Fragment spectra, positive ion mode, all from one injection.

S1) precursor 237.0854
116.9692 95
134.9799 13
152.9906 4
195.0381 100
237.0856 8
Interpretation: Probably not a sample metabolite as such: calcium adduct ion, CaC8H21O3S+. Estimated probability 0.93. Retention time: 73.4 min.

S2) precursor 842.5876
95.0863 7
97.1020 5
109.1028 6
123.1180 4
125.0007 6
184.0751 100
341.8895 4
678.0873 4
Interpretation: Fragments with one fitting formula: 109.1028 C8H13+, 97.1020 C7H13+. Retention time: 73.7 min.

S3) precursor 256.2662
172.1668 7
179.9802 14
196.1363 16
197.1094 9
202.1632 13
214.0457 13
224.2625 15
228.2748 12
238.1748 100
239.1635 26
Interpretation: Tentative composition C16H34NO+. A better scan would help confirm this. Much of the strong signal is not assigned to this ion. Retention time: 72.8 min.

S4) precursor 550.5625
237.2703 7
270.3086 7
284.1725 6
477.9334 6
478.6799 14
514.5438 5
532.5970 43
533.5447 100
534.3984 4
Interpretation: Tentative composition C36H72NO2+. A better scan would help confirm this. Retention time: 72.8 min.

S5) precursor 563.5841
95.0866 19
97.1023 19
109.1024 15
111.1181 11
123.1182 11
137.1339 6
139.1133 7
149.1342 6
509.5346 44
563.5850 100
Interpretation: Fragments with one fitting formula: 111.1181 C8H15+, 97.1023 C7H13+. Candidate ion formulas, none certain: C38H75O2+, score 0.41. Retention time: 72.9 min.

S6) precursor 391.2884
94.1268 5
97.1025 4 C7H13+
109.1025 7 C8H13+
148.9920 22
149.0249 100 C8H5O3+
149.1354 5 C11H17+
167.0025 9
266.1701 5
299.8983 4
Interpretation: Ion C24H39O4+, likely [M+H]+ of C24H38O4; structure open. Estimated probability 0.85. Retention time: 72.2 min.
Candidates for C24H38O4 [M+H]+, with the chance of each: Di-n-2-propylpentylphthalate, CCCC(CCC)COC(=O)c1ccccc1C(=O)OCC(CCC)CCC, p=0.06 | Diisooctyl phthalate, CC(C)CCCCCOC(=O)c1ccccc1C(=O)OCCCCCC(C)C, p=0.04 | Dioctyl Phthalate, CCCCCCCCOC(=O)c1ccccc1C(=O)OCCCCCCCC, p=0.04 | none of these, p=0.86

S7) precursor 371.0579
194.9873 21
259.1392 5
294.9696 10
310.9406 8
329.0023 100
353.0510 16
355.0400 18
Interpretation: Likely metal adduct ion. A better scan would help confirm this. Estimated probability 0.74. Retention time: 73.5 min.

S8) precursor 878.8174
437.4090 7
465.4967 7
479.5852 9
507.6003 5
551.6520 13
577.5868 100
578.5649 13
579.5884 85
605.6324 82 C41H81O2+
861.9229 18
Interpretation: The ion is C55H108NO6+. A better scan would help confirm this. Estimated probability 0.98. Retention time: 72.0 min.

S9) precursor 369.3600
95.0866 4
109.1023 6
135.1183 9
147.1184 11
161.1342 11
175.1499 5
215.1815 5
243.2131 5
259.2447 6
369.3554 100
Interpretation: Unknown. Retention time: 73.1 min.

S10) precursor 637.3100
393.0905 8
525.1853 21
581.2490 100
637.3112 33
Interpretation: Neutral losses: C4H8 to 581.2490. Candidate ion formulas, none certain: C29H49O15+, score 0.35. Retention time: 73.6 min.

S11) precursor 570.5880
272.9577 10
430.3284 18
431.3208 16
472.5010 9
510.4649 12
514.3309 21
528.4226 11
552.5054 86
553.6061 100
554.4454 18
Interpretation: Tentative composition C36H76NO3+. A better scan would help confirm this. Retention time: 71.8 min.

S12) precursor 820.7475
521.5577 21
523.5813 7 C36H75O+
535.5654 6
547.5673 22
549.5707 100 C37H73O2+
563.6055 5
575.6034 13
577.6224 12
803.8435 8
Interpretation: The ion is C51H98NO6+. A better scan would help confirm this. Estimated probability 0.98. Retention time: 73.6 min.

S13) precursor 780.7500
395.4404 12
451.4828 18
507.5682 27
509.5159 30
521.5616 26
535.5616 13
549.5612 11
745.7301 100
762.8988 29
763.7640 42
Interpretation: Tentative composition C49H98NO5+. A better scan would help confirm this. Retention time: 72.7 min.

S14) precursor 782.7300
495.5014 14
509.5320 100 C34H69O2+
523.5546 88 C35H71O2+
537.5576 90
538.2747 4
551.6023 20
565.6972 5
Interpretation: Tentative composition C48H96NO6+. Estimated probability 0.77. Retention time: 73.6 min.

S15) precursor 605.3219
215.0977 10 C7H21O3P2+
223.0842 7
241.1009 14 C12H18O3P+
271.1948 42
279.1123 43 C8H25O6P2+
297.1029 17 C11H23O5P2+
335.1743 100
493.2293 24 C26H39O5P2+
549.2646 66 C29H43O6P2+ (loss of C4H8)
587.6782 10
Interpretation: Likely Bis (2,4-di-tert-butylphenyl) pentaerythritol diphosphite, CC(C)(C)c1ccc(OP2OCC3(CO2)COP(Oc2ccc(C(C)(C)C)cc2C(C)(C)C)OC3)c(C(C)(C)C)c1 (C33H50O6P2, [M+H]+). Class: Benzene and substituted derivatives. A better scan would help confirm this. Estimated probability 0.73. Retention time: 72.6 min.
Candidates for C33H50O6P2 [M+H]+, with the chance of each: Bis (2,4-di-tert-butylphenyl) pentaerythritol diphosphite, CC(C)(C)c1ccc(OP2OCC3(CO2)COP(Oc2ccc(C(C)(C)C)cc2C(C)(C)C)OC3)c(C(C)(C)C)c1, p=0.73 | none of these, p=0.27

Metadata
Source: Mus musculus
Instrument: LTQ Orbitrap Velos
Preparation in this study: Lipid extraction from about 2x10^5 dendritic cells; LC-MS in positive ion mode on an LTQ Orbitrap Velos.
Material: dendritic cells
Method: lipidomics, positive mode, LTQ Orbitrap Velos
Time: 0 h
Treatment: untreated
Data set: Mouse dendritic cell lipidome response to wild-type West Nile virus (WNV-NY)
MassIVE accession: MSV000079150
